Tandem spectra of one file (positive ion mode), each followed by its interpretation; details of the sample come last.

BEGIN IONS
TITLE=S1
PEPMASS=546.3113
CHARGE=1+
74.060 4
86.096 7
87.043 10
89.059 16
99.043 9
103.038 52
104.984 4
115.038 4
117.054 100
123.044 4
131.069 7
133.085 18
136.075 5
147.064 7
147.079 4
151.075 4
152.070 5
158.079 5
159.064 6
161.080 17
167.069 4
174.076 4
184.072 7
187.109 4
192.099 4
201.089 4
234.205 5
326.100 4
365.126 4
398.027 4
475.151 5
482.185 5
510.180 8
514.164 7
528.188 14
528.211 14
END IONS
C23H48NO13+; most likely C23H44O13 as [M+NH4]+. No structure assigned. Class: Carboxylic acids and derivatives. (p = 0.88). It comes off at 4.4 min.
Ranked candidates for C23H44O13 [M+NH4]+: COC(=O)CCOCCOCCOCCOCCOCCOCCOCCOCCOCC(=O)OC (33%) | COC(=O)CCOCCOCCOCCOCCOCCOCCOCCOCCOCCC(=O)O (9%) | COC(=O)COCCOCCOCCOCCOCCOCCOCCOCCOCCOC(C)=O (5%) | O=CCOCCOCCOCCOCCOCCOCCOCCOCCOCCOCCC(=O)O (3%) | none of these (50%)
Peaks: 365.126 C11H25O13+ loss of C12H23N | 234.205 C12H28NO3+ | 167.069 C9H11O3+ | 161.080 C7H13O4+ | 159.064 C7H11O4+ | 152.070 C8H10NO2+ | 147.079 C10H11O+ | 147.064 C6H11O4+ | 133.085 C6H13O3+ | 131.069 C6H11O3+ | 123.044 C7H7O2+ | 117.054 C5H9O3+ | 103.038 C4H7O3+ | 99.043 C5H7O2+ | 89.059 C4H9O2+ | 87.043 C4H7O2+

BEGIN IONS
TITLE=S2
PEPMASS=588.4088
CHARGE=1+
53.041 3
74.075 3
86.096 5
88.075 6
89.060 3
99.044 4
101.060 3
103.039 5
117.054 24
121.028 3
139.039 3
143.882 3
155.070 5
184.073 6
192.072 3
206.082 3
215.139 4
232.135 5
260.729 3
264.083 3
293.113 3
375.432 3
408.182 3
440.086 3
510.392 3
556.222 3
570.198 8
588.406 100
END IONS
Tentatively O=C1CCCCCNC(=O)CCCCCNC(=O)CCCCCNC(=O)CCCCCNC(=O)CCCCCN1 (C30H55N5O5, [M+Na]+). This ion alone may not settle the call. (p = 0.53). It comes off at 4.4 min.
Peaks: 588.406 C30H55N5NaO5+ precursor | 264.083 C11H15NNaO5+ | 215.139 C13H20NaO+ | 184.073 C10H11NNaO+ | 155.070 C8H11O3+ | 139.039 C7H7O3+ | 121.028 C7H5O2+ | 117.054 C5H9O3+ | 103.039 C4H7O3+ | 101.060 C5H9O2+ | 99.044 C5H7O2+ | 88.075 C4H10NO+ | 86.096 C5H12N+

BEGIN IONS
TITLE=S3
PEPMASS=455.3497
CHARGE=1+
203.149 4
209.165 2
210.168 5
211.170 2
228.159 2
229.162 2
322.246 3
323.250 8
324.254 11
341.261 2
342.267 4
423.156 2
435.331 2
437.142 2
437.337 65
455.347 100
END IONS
Best ion formula, uncertain: C24H45N4O4+. What was isolated is the M+2 isotope of that ion. It comes off at 4.0 min.

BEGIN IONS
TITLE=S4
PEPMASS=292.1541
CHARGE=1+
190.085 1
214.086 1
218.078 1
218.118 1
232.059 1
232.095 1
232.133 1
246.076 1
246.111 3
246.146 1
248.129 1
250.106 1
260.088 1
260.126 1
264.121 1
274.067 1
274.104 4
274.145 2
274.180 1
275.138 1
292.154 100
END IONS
Best ion formula, uncertain: C16H22NO4+. The call may need more than this one scan. It comes off at 3.1 min.

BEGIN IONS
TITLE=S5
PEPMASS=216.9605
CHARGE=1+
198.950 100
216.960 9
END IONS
C6H6BrN2O2+; most likely C6H5BrN2O2 as [M+H]+. No structure assigned. Class: Pyridines and derivatives. (p = 0.87). It comes off at 3.9 min.
Ranked candidates for C6H5BrN2O2 [M+H]+: 2-amino-5-bromopyridine-3-carboxylic acid, Nc1ncc(Br)cc1C(=O)O (6%) | 2-amino-4-bromopyridine-3-carboxylic acid, Nc1nccc(Br)c1C(=O)O (5%) | none of these (89%)
Peaks: 216.960 C6H6BrN2O2+ precursor | 198.950 C6H4BrN2O+ loss of H2O

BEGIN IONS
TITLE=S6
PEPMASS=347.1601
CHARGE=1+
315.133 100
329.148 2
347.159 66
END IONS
[M+H]+ of C18H22N2O5; a weak lead is COc1cc(-c2nc3c(n2O)C(=O)CC(C)(C)C3)cc(OC)c1OC or something close to it. (p = 0.51). It comes off at 3.2 min.
Peaks: 347.159 C18H23N2O5+ precursor | 315.133 C17H19N2O4+ loss of CH4O

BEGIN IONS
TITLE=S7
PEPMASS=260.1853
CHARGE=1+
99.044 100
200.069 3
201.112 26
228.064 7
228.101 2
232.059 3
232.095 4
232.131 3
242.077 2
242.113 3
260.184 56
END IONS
Composition C13H26NO4+; not identified further. Class: Fatty Acyls. A better scan would help confirm this. (p = 0.96). It comes off at 3.8 min.
Peaks: 260.184 C13H26NO4+ precursor | 201.112 C10H17O4+ loss of C3H9N | 99.044 C5H7O2+ loss of C8H19NO2

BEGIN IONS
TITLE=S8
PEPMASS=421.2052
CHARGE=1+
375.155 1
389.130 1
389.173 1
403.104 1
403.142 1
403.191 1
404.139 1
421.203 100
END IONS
Best ion formula, uncertain: C17H34NaO10+. This ion alone may not settle the call. It comes off at 3.1 min.

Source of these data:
Source given for the study: environmental samples
Mass spectrometer: LTQ Orbitrap Elite
Material: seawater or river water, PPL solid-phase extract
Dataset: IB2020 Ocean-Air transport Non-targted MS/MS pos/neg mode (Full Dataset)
